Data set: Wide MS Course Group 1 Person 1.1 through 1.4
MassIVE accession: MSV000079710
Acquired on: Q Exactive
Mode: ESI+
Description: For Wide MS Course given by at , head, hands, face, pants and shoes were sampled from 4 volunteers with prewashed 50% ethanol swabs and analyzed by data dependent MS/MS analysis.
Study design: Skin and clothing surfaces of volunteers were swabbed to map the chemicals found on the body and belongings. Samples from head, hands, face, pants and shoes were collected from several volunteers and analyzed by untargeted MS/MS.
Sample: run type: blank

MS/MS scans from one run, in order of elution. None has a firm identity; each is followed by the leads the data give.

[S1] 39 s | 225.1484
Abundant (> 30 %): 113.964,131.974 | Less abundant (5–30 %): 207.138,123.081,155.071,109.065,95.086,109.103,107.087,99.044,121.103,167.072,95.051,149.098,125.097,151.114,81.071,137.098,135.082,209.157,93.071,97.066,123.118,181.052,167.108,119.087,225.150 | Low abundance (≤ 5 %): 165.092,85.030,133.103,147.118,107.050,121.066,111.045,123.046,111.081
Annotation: Tentative composition C13H21O3+. The call may need more than this one scan. Much of the strong signal is not assigned to this ion.

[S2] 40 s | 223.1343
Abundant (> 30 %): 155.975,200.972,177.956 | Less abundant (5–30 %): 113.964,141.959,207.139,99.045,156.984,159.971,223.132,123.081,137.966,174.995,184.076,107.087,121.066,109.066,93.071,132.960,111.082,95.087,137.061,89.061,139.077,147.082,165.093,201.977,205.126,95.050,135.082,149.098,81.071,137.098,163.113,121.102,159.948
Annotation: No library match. Formula: undetermined. Losses from the precursor: C2H4O2 to 163.113. By mass alone: 123.081 C8H11O+, 99.045 C5H7O2+.

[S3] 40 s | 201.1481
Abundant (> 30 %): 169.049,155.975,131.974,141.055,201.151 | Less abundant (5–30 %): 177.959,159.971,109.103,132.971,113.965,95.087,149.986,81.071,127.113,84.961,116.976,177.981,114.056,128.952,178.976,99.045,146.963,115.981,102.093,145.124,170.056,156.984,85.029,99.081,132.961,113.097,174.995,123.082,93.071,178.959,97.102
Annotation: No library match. Formula: undetermined. By mass alone: 99.081 C6H11O+.

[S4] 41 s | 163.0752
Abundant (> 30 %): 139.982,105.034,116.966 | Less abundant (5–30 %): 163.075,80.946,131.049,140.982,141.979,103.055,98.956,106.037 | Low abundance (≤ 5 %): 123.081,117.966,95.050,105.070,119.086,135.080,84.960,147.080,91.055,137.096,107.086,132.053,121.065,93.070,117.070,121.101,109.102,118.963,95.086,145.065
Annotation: The ion is C10H11O2+. Much of the strong signal is not assigned to this ion.

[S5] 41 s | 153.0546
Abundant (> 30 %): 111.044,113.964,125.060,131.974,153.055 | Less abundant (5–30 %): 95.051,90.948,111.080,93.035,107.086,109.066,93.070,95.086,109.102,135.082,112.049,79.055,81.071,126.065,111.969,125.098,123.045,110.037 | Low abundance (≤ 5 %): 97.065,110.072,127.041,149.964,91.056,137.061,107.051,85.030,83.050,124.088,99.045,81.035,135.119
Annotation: [M+H]+ of C8H8O3; a weak lead is Vanillin, COc1cc(C=O)ccc1O or something close to it.

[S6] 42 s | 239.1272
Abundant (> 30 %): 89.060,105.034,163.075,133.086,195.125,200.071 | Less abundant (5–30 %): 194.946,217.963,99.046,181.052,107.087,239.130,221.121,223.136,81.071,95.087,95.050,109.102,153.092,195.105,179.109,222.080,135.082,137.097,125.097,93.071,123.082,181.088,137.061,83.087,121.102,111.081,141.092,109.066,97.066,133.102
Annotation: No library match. Candidate ion formulas, none certain: C13H19O4+ (score 0.57, explains 34%). If right, neutral C13H18O4, [M+H]+. Assuming C13H19O4+: peaks explained: 163.075 C10H11O2+, 153.092 C9H13O2+, 141.092 C8H13O2+, 137.097 C9H13O+, 137.061 C8H9O2+, 135.082 C9H11O+, 133.102 C10H13+, 133.086 C6H13O3+, 125.097 C8H13O+, 123.082 C8H11O+, 121.102 C9H13+, 111.081 C7H11O+, 109.102 C8H13+, 109.066 C7H9O+, 105.034 C7H5O+, 97.066 C6H9O+, 95.050 C6H7O+, 93.071 C7H9+, 89.060 C4H9O2+, 81.071 C6H9+.

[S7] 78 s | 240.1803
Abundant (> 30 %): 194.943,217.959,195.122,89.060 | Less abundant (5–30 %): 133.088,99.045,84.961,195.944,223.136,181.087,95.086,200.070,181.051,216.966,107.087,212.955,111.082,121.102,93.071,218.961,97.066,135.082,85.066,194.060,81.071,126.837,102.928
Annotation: C10H26NO5+; most likely C10H22O5 as [M+NH4]+. No structure assigned. Much of the strong signal is not assigned to this ion.

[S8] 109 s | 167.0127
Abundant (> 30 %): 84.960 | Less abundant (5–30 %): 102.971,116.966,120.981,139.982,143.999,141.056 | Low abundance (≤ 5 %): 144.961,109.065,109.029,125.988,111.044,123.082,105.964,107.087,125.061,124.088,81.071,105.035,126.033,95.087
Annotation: Likely inorganic or metal-containing ion. (p = 0.80)

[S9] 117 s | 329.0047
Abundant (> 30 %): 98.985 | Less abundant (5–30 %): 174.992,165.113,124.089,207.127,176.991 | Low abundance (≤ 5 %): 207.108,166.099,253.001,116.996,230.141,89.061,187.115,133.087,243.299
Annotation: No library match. Candidate ion formulas, none certain: C6H11N4O8P2+ (score 0.09, explains 51%).

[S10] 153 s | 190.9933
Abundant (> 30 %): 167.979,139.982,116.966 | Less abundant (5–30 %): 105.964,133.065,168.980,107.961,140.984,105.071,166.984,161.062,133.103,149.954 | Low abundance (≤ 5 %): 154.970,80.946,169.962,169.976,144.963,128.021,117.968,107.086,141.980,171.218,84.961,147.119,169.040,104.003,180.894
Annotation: Likely inorganic or metal-containing ion. (p = 0.80)

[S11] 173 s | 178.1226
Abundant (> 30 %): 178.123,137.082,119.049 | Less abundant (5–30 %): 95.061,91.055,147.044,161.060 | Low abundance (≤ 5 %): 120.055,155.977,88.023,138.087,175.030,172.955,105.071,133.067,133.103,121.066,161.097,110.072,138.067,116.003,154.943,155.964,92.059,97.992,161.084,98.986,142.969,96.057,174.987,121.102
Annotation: The ion is C11H16NO+. A better scan would help confirm this.

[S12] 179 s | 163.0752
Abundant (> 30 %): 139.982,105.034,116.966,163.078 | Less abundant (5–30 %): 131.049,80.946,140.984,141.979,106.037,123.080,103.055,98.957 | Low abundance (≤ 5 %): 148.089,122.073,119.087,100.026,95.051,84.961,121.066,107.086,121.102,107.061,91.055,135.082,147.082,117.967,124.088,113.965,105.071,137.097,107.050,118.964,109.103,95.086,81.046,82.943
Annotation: The ion is C10H11O2+. Much of the strong signal is not assigned to this ion.

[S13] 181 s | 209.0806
Abundant (> 30 %): 149.060 [C9H9O2+ (C2H4O2 lost)],105.034 [C7H5O+] | Less abundant (5–30 %): 84.960,177.055 [C10H9O3+ (CH4O lost)],209.081 [C11H13O4+ precursor],99.044 [C5H7O2+],123.082,133.103,121.066,151.113,109.066,191.073,107.087,116.004,168.079,145.030,135.082,109.103,151.077,93.071,143.999,105.071,97.993,121.103,95.050 [C6H7O+],150.066,95.086 [C7H11+],149.097 | Low abundance (≤ 5 %): 167.072,151.040 [C8H7O3+ (C3H6O lost)],103.055 [C8H7+],131.050,145.103,125.061,191.145,91.055
Annotation: C11H13O4+; most likely C11H12O4 as [M+H]+. No structure assigned. (p = 0.82).
Ranked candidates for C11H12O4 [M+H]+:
- methyl 2-methoxy-3-oxo-3-phenylpropanoate, COC(=O)C(OC)C(=O)c1ccccc1: 7%
- 3,3-dimethoxy-1-phenylpropane-1,2-dione, COC(OC)C(=O)C(=O)c1ccccc1: 4%
- something else: 89%

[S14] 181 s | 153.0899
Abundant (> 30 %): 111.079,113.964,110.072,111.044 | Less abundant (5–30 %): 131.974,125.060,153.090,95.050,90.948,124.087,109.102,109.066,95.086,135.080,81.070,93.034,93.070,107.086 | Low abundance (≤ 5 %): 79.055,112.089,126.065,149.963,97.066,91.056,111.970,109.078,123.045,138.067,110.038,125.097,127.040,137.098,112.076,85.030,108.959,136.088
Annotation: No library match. Formula: undetermined. Losses from the precursor: C2H4 to 125.060, C2H2O to 111.079, C3H6 to 111.044. By mass alone: 125.060 C7H9O2+, 124.087 C6H10N3+, 111.044 C6H7O2+, 110.072 C5H8N3+, 109.102 C8H13+, 107.086 C8H11+, 95.086 C7H11+, 95.050 C6H7O+, 93.070 C7H9+, 93.034 C6H5O+, 81.070 C6H9+.

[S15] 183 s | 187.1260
Abundant (> 30 %): 88.022 [C3H6NS+ (C6H13N lost)],187.126 [C9H19N2S+ precursor],123.081,84.960 | Less abundant (5–30 %): 83.086 [C6H11+],95.087 [C7H11+ (C2H8N2S lost)],163.943,81.071,141.092,128.952,177.021,181.952,123.946,165.983,113.024,116.003,97.993,107.062,164.985,151.077,127.076,119.976,99.082,127.041,105.936,90.949,148.087,146.962,109.066,137.988,97.103,125.098,147.082,79.022,133.102,89.027
Annotation: Tentative composition C9H19N2S+. The call may need more than this one scan. (p = 0.80).
Ranked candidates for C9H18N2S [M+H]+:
- 3-cyclohexyl-1,1-dimethylthiourea, CN(C)C(=S)NC1CCCCC1: 41%
- something else: 59%

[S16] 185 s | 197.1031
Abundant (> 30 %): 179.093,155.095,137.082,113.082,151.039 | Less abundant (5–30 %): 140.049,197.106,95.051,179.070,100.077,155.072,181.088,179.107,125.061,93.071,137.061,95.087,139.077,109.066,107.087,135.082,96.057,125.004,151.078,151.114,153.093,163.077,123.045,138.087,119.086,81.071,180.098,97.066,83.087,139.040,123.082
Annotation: C8H13N4O2+; most likely C8H12N4O2 as [M+H]+. No structure assigned.
